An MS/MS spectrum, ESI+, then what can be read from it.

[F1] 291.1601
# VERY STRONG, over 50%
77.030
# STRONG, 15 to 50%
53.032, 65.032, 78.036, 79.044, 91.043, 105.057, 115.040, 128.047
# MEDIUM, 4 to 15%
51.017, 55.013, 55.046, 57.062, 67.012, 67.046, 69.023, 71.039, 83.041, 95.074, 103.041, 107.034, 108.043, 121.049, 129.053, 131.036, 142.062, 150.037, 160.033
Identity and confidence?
Ion formula probably C17H23O4+. This scan alone may not settle the call. Some main peaks are unassigned, so the spectrum may be mixed. Elutes at 2.1 min.

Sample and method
Organism: Antarctic bacteria
MS platform: Agilent QTOF
Study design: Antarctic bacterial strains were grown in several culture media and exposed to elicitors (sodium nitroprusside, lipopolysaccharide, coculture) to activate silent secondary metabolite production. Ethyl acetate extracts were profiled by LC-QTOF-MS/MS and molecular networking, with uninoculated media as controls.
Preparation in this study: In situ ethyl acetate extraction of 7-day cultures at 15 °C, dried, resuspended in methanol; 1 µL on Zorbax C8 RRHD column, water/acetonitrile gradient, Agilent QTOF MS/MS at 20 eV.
Medium: ES
Treatment: lipopolysaccharide (LPS)
Data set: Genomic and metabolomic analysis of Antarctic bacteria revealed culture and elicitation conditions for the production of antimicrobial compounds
